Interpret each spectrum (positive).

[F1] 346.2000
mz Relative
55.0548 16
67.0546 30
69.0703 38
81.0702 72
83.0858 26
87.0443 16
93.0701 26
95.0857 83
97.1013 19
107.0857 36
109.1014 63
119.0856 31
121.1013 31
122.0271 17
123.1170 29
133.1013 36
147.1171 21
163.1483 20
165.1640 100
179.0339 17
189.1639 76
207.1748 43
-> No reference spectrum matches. Tentative formulas, best first: C20H28NO4+ (97% of fragment height). Assuming C20H28NO4+: assigned ions: 207.1748 C14H23O+, 189.1639 C14H21+, 179.0339 C9H7O4+, 165.1640 C12H21+, 163.1483 C12H19+, 147.1171 C11H15+, 133.1013 C10H13+, 123.1170 C9H15+, 121.1013 C9H13+, 119.0856 C9H11+, 109.1014 C8H13+, 107.0857 C8H11+, 97.1013 C7H13+, 95.0857 C7H11+, 93.0701 C7H9+, 87.0443 C4H7O2+, 83.0858 C6H11+, 81.0702 C6H9+, 69.0703 C5H9+, 67.0546 C5H7+, 55.0548 C4H7+. Retention 4.4 min.

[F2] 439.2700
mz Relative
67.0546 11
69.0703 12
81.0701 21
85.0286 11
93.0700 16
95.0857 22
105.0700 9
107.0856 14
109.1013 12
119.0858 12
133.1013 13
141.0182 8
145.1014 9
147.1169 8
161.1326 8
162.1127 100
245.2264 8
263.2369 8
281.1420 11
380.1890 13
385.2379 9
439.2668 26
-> Tentative composition C24H39O7+. Another ion of the same compound would help confirm this. Retention 4.5 min.
Peaks: 67.0546 C5H7+ | 69.0703 C5H9+ | 81.0701 C6H9+ | 85.0286 C4H5O2+ | 93.0700 C7H9+ | 95.0857 C7H11+ | 105.0700 C8H9+ | 107.0856 C8H11+ | 109.1013 C8H13+ | 119.0858 C9H11+ | 133.1013 C10H13+ | 141.0182 C6H5O4+ | 145.1014 C11H13+ | 147.1169 C11H15+ | 161.1326 C12H17+ | 245.2264 C18H29+ | 263.2369 C18H31O+ | 385.2379 C24H33O4+ loss of 3 H2O | 439.2668 C24H39O7+ precursor

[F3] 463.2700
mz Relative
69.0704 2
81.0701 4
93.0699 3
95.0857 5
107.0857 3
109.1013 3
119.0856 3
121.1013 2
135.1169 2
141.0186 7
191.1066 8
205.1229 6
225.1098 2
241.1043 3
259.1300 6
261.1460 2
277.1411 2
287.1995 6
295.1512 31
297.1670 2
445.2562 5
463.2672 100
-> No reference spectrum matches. No formula scored well. By mass alone: 135.1169 C10H15+, 121.1013 C9H13+, 119.0856 C9H11+, 109.1013 C8H13+, 107.0857 C8H11+, 95.0857 C7H11+, 93.0699 C7H9+, 81.0701 C6H9+, 69.0704 C5H9+. Retention 4.6 min.

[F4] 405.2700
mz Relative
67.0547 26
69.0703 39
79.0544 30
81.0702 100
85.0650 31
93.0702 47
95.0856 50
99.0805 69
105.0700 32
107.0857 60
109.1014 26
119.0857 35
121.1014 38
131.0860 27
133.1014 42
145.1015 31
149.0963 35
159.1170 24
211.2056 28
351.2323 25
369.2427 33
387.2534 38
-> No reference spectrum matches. Tentative formulas, best first: C18H37N4O6+ (90% of fragment height). By mass alone: 159.1170 C12H15+, 145.1015 C11H13+, 133.1014 C10H13+, 131.0860 C10H11+, 121.1014 C9H13+, 119.0857 C9H11+, 109.1014 C8H13+, 107.0857 C8H11+, 105.0700 C8H9+, 95.0856 C7H11+, 93.0702 C7H9+, 85.0650 C5H9O+, 81.0702 C6H9+, 79.0544 C6H7+, 69.0703 C5H9+, 67.0547 C5H7+. Retention 4.4 min.

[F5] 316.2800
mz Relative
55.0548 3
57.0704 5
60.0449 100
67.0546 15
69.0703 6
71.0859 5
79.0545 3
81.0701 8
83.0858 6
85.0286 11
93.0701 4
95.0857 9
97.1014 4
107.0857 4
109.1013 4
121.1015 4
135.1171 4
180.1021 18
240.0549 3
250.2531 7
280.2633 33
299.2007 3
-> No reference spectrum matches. No formula scored well. By mass alone: 95.0857 C7H11+, 85.0286 C4H5O2+, 83.0858 C6H11+, 81.0701 C6H9+, 69.0703 C5H9+, 67.0546 C5H7+, 60.0449 C2H6NO+, 57.0704 C4H9+. Retention 4.5 min.

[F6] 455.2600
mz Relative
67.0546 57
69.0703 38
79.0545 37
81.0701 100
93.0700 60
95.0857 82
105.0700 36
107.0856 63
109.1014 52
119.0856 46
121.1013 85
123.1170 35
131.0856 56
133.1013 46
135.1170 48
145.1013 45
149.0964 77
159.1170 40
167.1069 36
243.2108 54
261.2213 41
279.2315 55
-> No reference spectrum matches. Tentative formulas, best first: C31H35O3+ (100% of fragment height). By mass alone: 159.1170 C12H15+, 149.0964 C10H13O+, 145.1013 C11H13+, 135.1170 C10H15+, 133.1013 C10H13+, 131.0856 C10H11+, 123.1170 C9H15+, 121.1013 C9H13+, 119.0856 C9H11+, 109.1014 C8H13+, 107.0856 C8H11+, 105.0700 C8H9+, 95.0857 C7H11+, 93.0700 C7H9+, 81.0701 C6H9+, 79.0545 C6H7+, 69.0703 C5H9+, 67.0546 C5H7+. Retention 4.4 min.

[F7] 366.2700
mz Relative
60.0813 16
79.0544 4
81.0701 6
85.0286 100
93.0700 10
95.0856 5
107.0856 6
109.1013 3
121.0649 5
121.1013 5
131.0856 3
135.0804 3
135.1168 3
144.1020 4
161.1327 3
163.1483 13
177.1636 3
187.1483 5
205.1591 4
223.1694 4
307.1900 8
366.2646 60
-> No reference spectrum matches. No formula scored well. By mass alone: 163.1483 C12H19+, 107.0856 C8H11+, 95.0856 C7H11+, 93.0700 C7H9+, 85.0286 C4H5O2+, 81.0701 C6H9+, 60.0813 C3H10N+. Often a marker: 85.0286 (the acylcarnitine marker); isomers are possible. Retention 4.5 min.

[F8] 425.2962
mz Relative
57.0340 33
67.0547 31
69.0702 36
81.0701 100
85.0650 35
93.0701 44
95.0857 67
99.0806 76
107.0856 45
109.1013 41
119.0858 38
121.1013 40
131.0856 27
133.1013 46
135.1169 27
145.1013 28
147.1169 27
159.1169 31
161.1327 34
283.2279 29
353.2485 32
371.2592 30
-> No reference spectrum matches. No formula scored well. By mass alone: 161.1327 C12H17+, 159.1169 C12H15+, 147.1169 C11H15+, 145.1013 C11H13+, 135.1169 C10H15+, 133.1013 C10H13+, 131.0856 C10H11+, 121.1013 C9H13+, 119.0858 C9H11+, 109.1013 C8H13+, 107.0856 C8H11+, 95.0857 C7H11+, 93.0701 C7H9+, 81.0701 C6H9+, 69.0702 C5H9+, 67.0547 C5H7+, 57.0340 C3H5O+. Retention 4.5 min.

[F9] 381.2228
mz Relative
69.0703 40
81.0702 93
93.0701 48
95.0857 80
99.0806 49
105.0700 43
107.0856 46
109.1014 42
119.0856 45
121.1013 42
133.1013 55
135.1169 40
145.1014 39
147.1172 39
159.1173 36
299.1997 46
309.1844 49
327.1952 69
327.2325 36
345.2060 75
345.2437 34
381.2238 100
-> Tentative composition C19H34NaO6+. Another ion of the same compound would help confirm this. Retention 4.4 min.
Peaks: 69.0703 C5H9+ | 81.0702 C6H9+ | 93.0701 C7H9+ | 95.0857 C7H11+ | 99.0806 C6H11O+ | 105.0700 C8H9+ | 107.0856 C8H11+ | 109.1014 C8H13+ | 119.0856 C9H11+ | 121.1013 C9H13+ | 133.1013 C10H13+ | 135.1169 C10H15+ | 145.1014 C11H13+ | 147.1172 C11H15+ | 159.1173 C12H15+ | 381.2238 C19H34NaO6+ precursor

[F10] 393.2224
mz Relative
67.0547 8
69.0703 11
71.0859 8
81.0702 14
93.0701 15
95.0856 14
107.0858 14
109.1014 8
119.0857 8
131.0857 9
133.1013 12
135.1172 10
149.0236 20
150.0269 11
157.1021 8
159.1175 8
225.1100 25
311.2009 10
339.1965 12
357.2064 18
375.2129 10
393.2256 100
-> Tentative composition C20H34NaO6+. Retention 4.5 min.
Peaks: 67.0547 C5H7+ | 69.0703 C5H9+ | 71.0859 C5H11+ | 81.0702 C6H9+ | 93.0701 C7H9+ | 95.0856 C7H11+ | 107.0858 C8H11+ | 109.1014 C8H13+ | 119.0857 C9H11+ | 131.0857 C10H11+ | 133.1013 C10H13+ | 135.1172 C10H15+ | 149.0236 C8H5O3+ | 157.1021 C12H13+ | 159.1175 C12H15+ | 225.1100 C10H18NaO4+ | 375.2129 C20H32NaO5+ loss of H2O | 393.2256 C20H34NaO6+ precursor

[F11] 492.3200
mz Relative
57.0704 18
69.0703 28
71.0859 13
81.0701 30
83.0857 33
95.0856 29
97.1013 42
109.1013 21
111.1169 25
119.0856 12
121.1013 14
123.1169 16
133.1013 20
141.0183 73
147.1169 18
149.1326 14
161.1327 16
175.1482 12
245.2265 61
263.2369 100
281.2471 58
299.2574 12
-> C24H46NO9+; most likely C24H42O9 as [M+NH4]+. No structure assigned. A better scan would help confirm this. Retention 4.5 min.
Chance of each structure for C24H42O9 [M+NH4]+: CCCCCCC(CC=CCCCCCCCC(=O)O)OC1OC(C(=O)O)C(O)C(O)C1O (in silico), p=7% | CCCCCCCCC=CC(CCCCCCC(=O)O)OC1OC(C(=O)O)C(O)C(O)C1O (in silico), p=3% | not listed, p=90%
Peaks: 57.0704 C4H9+ | 69.0703 C5H9+ | 71.0859 C5H11+ | 81.0701 C6H9+ | 83.0857 C6H11+ | 95.0856 C7H11+ | 97.1013 C7H13+ | 109.1013 C8H13+ | 111.1169 C8H15+ | 119.0856 C9H11+ | 121.1013 C9H13+ | 123.1169 C9H15+ | 133.1013 C10H13+ | 141.0183 C6H5O4+ | 147.1169 C11H15+ | 149.1326 C11H17+ | 161.1327 C12H17+ | 175.1482 C13H19+ | 245.2265 C18H29+ | 263.2369 C18H31O+ | 281.2471 C18H33O2+ | 299.2574 C18H35O3+

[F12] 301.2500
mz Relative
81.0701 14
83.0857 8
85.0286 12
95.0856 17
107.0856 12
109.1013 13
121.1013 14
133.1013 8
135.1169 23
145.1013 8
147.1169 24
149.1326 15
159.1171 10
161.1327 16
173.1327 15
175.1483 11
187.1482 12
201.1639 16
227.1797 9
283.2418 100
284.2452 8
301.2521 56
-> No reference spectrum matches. No formula scored well. By mass alone: 149.1326 C11H17+, 135.1169 C10H15+, 121.1013 C9H13+, 109.1013 C8H13+, 107.0856 C8H11+, 95.0856 C7H11+, 85.0286 C4H5O2+, 83.0857 C6H11+, 81.0701 C6H9+. Retention 4.6 min.

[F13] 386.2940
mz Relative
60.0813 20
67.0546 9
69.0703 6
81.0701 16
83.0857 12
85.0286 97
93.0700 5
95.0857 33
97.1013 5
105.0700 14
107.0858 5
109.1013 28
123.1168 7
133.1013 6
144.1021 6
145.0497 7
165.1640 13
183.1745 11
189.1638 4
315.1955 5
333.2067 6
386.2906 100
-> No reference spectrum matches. No formula scored well. By mass alone: 165.1640 C12H21+, 133.1013 C10H13+, 123.1168 C9H15+, 109.1013 C8H13+, 105.0700 C8H9+, 95.0857 C7H11+, 93.0700 C7H9+, 85.0286 C4H5O2+, 83.0857 C6H11+, 81.0701 C6H9+, 69.0703 C5H9+, 67.0546 C5H7+, 60.0813 C3H10N+. Often a marker: 85.0286 (the acylcarnitine marker); isomers are possible. Retention 4.4 min.

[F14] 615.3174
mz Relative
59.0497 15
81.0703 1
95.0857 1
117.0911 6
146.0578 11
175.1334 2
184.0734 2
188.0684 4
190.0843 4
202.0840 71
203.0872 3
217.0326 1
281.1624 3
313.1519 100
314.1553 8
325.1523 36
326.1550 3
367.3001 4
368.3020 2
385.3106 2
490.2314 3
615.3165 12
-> [M+Na]+ of C33H44N4O6, probably Urobilinogen, CCC1=C(C)C(Cc2[nH]c(Cc3[nH]c(CC4NC(=O)C(C)=C4CC)c(C)c3CCC(=O)O)c(CCC(=O)O)c2C)NC1=O. Retention 4.4 min.
Chance of each structure for C33H44N4O6 [M+Na]+: Urobilinogen, CCC1=C(C)C(Cc2[nH]c(Cc3[nH]c(CC4NC(=O)C(C)=C4CC)c(C)c3CCC(=O)O)c(CCC(=O)O)c2C)NC1=O, p=73% | CCC1=C(C)C(Cc2[nH]c(Cc3[nH]c(CC4NC(=O)C(CC)=C4C)c(C)c3CCC(=O)O)c(CCC(=O)O)c2C)NC1=O, p=8% | not listed, p=19%
Peaks: 59.0497 C3H7O+ | 117.0911 C6H13O2+ | 146.0578 C7H9NNaO+ | 190.0843 C9H13NNaO2+ | 202.0840 C10H13NNaO2+ | 367.3001 C26H39O+ | 615.3165 C33H44N4NaO6+ precursor

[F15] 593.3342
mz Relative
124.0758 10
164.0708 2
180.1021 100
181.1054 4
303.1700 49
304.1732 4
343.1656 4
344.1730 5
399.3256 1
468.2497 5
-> [M+H]+ of C33H44N4O6, probably Urobilinogen, CCC1=C(C)C(Cc2[nH]c(Cc3[nH]c(CC4NC(=O)C(C)=C4CC)c(C)c3CCC(=O)O)c(CCC(=O)O)c2C)NC1=O. Retention 4.4 min.
Chance of each structure for C33H44N4O6 [M+H]+: Urobilinogen, CCC1=C(C)C(Cc2[nH]c(Cc3[nH]c(CC4NC(=O)C(C)=C4CC)c(C)c3CCC(=O)O)c(CCC(=O)O)c2C)NC1=O, p=70% | CCC1=C(C)C(Cc2[nH]c(Cc3[nH]c(CC4NC(=O)C(CC)=C4C)c(C)c3CCC(=O)O)c(CCC(=O)O)c2C)NC1=O, p=6% | not listed, p=24%
Peaks: 124.0758 C7H10NO+ | 180.1021 C10H14NO2+ | 303.1700 C17H23N2O3+ | 343.1656 C19H23N2O4+ | 468.2497 C26H34N3O5+

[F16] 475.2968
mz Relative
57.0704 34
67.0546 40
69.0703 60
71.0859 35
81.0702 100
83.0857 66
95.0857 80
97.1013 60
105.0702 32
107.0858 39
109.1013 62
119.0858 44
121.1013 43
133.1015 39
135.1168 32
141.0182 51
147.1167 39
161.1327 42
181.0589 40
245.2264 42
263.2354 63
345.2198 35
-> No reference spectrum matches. No formula scored well. By mass alone: 161.1327 C12H17+, 147.1167 C11H15+, 135.1168 C10H15+, 133.1015 C10H13+, 121.1013 C9H13+, 119.0858 C9H11+, 109.1013 C8H13+, 107.0858 C8H11+, 105.0702 C8H9+, 97.1013 C7H13+, 95.0857 C7H11+, 83.0857 C6H11+, 81.0702 C6H9+, 71.0859 C5H11+, 69.0703 C5H9+, 67.0546 C5H7+, 57.0704 C4H9+. Retention 4.6 min.

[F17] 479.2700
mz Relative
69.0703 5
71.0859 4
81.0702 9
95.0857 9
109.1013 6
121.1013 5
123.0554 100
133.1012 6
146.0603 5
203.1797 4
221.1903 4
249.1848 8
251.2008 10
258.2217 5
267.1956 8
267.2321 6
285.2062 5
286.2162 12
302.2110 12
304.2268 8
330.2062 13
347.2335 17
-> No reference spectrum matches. No formula scored well. By mass alone: 133.1012 C10H13+, 109.1013 C8H13+, 95.0857 C7H11+, 81.0702 C6H9+, 69.0703 C5H9+. Retention 4.3 min.

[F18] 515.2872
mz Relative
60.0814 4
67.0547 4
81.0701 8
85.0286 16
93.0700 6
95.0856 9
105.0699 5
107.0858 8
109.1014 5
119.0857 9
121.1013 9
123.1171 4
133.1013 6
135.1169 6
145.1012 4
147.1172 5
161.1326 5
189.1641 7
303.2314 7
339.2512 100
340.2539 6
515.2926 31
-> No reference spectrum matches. No formula scored well. By mass alone: 161.1326 C12H17+, 135.1169 C10H15+, 133.1013 C10H13+, 121.1013 C9H13+, 119.0857 C9H11+, 109.1014 C8H13+, 107.0858 C8H11+, 95.0856 C7H11+, 93.0700 C7H9+, 85.0286 C4H5O2+, 81.0701 C6H9+. Often a marker: 85.0286 (the acylcarnitine marker); isomers are possible. Retention 4.4 min.

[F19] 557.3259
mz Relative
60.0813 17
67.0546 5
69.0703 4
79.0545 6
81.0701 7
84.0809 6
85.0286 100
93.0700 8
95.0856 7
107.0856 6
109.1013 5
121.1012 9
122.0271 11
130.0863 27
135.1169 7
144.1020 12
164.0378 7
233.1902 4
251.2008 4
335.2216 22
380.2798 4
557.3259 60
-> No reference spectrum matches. Tentative formulas, best first: C28H49N2O7S+ (100% of fragment height). By mass alone: 135.1169 C10H15+, 121.1012 C9H13+, 107.0856 C8H11+, 95.0856 C7H11+, 93.0700 C7H9+, 85.0286 C4H5O2+, 84.0809 C5H10N+, 81.0701 C6H9+, 79.0545 C6H7+, 60.0813 C3H10N+. Often a marker: 85.0286 (the acylcarnitine marker); isomers are possible. Retention 4.6 min.

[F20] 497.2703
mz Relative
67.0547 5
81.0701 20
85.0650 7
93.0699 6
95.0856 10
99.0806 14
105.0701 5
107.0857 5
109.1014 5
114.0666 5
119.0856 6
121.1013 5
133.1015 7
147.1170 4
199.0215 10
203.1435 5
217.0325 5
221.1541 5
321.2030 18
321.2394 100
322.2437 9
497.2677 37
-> Tentative composition C24H42NaO9+. Another ion of the same compound would help confirm this. Retention 4.6 min.
Peaks: 67.0547 C5H7+ | 81.0701 C6H9+ | 85.0650 C5H9O+ | 93.0699 C7H9+ | 95.0856 C7H11+ | 99.0806 C6H11O+ | 105.0701 C8H9+ | 107.0857 C8H11+ | 109.1014 C8H13+ | 119.0856 C9H11+ | 121.1013 C9H13+ | 133.1015 C10H13+ | 147.1170 C11H15+ | 199.0215 C6H8NaO6+ | 203.1435 C14H19O+ | 217.0325 C6H10NaO7+ | 221.1541 C14H21O2+ | 321.2030 C17H30NaO4+ | 321.2394 C18H34NaO3+ | 497.2677 C24H42NaO9+ precursor

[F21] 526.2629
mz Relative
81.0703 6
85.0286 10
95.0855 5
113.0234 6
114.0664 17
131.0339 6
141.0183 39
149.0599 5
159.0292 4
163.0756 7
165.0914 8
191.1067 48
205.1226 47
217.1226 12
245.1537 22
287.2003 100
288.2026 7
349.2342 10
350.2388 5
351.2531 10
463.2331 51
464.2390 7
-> C26H40NO10+; most likely C26H36O10 as [M+NH4]+. No structure assigned. Retention 4.5 min.
Peaks: 81.0703 C6H9+ | 85.0286 C4H5O2+ | 95.0855 C7H11+ | 113.0234 C5H5O3+ | 131.0339 C5H7O4+ | 141.0183 C6H5O4+ | 149.0599 C9H9O2+ | 159.0292 C6H7O5+ | 163.0756 C10H11O2+ | 165.0914 C10H13O2+ | 191.1067 C12H15O2+ | 205.1226 C13H17O2+ | 217.1226 C14H17O2+ | 245.1537 C16H21O2+ | 287.2003 C19H27O2+ | 351.2531 C21H35O4+ | 463.2331 C25H35O8+ loss of CH5NO2

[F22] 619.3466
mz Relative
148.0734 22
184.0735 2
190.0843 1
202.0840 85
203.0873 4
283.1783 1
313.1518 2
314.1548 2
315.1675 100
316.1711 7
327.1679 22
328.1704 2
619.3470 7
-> [M+Na]+ of C33H48N4O6, probably Stercobilinogen, CCC1C(=O)NC(Cc2[nH]c(Cc3[nH]c(CC4NC(=O)C(C)C4CC)c(C)c3CCC(=O)O)c(CCC(=O)O)c2C)C1C. Retention 4.5 min.
Chance of each structure for C33H48N4O6 [M+Na]+: Stercobilinogen, CCC1C(=O)NC(Cc2[nH]c(Cc3[nH]c(CC4NC(=O)C(C)C4CC)c(C)c3CCC(=O)O)c(CCC(=O)O)c2C)C1C, p=77% | not listed, p=23%
Peaks: 148.0734 C7H11NNaO+ | 202.0840 C10H13NNaO2+ | 619.3470 C33H48N4NaO6+ precursor

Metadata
Species: Homo sapiens
Acquired on: Q Exactive
Material: urine
Method: C18 positive ESI, Q Exactive
Extract: methanol
Clinical group: healthy
Data set: Amerindians UrbanizationGradient
Accession: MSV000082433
